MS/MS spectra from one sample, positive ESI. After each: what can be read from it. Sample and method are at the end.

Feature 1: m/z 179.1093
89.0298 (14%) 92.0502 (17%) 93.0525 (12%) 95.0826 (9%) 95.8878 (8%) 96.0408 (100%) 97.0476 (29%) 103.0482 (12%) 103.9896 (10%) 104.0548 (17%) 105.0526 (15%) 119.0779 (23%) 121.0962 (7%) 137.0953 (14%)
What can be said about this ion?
No confident formula. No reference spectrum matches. tR 14.0 min.

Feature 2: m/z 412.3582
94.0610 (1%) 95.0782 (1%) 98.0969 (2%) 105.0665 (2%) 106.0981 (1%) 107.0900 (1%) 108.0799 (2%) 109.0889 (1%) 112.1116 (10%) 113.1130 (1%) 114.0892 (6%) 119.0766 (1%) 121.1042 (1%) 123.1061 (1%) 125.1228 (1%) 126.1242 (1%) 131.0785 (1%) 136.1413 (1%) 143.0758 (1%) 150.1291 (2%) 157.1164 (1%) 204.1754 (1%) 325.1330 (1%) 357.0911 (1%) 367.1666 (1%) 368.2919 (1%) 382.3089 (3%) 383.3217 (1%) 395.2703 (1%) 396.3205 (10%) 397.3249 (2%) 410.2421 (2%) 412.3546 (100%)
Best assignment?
Tentative formulas, best first: C28H46NO+ 0.77. If right, neutral C28H45NO, [M+H]+. Assuming C28H46NO+: assigned ions: 396.3205 C27H42NO+, 382.3089 C26H40NO+, 368.2919 C25H38NO+, 204.1754 C14H22N+, 114.0892 C6H12NO+, 112.1116 C7H14N+, 108.0799 C7H10N+, 98.0969 C6H12N+. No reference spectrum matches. tR 14.0 min.

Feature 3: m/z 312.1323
91.0488 (5%)(C2H7N2O2+) 105.0604 (7%) 107.0998 (6%) 109.0631 (6%) 110.0536 (8%) 113.0649 (8%) 116.0592 (4%) 117.0697 (14%)(C9H9+) 121.0328 (7%) 133.1018 (8%)(C10H13+) 140.0447 (18%)(C5H6N3O2+) 155.0138 (6%) 162.0543 (6%)(C9H8NO2+) 168.0541 (7%)(C10H6N3+) 185.0727 (17%) 265.9591 (4%) 266.1282 (100%)(C16H16N3O+) 267.1258 (23%) 267.2233 (8%) 268.1273 (5%) 277.1693 (9%) 279.1998 (8%) 280.0979 (8%) 281.1169 (7%) 289.0511 (6%) 293.0924 (9%) 293.2083 (8%) 294.1086 (12%) 294.2924 (6%) 295.1796 (7%) 296.1823 (9%) 296.2572 (9%) 297.2509 (4%) 310.0873 (4%) 310.2566 (10%) 312.1347 (47%)(C17H18N3O3+ precursor)
What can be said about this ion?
C17H18N3O3+; most likely C17H17N3O3 as [M+H]+. No structure assigned. A better scan would help confirm this. tR 14.0 min.
Structure candidates for C17H17N3O3 [M+H]+, most likely first: Imazaquin, CC(C)C1(C)NC(c2nc3ccccc3cc2C(=O)O)=NC1=O 0.15; none of these 0.85

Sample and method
Species: Bacteria (unidentified marine isolate)
Acquired on: micrOTOF-Q II
Method: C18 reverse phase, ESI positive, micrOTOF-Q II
Medium: A1 liquid medium
Extract: ethyl acetate
Insecticidal activity class: C
Material: bacterial culture extract
Study: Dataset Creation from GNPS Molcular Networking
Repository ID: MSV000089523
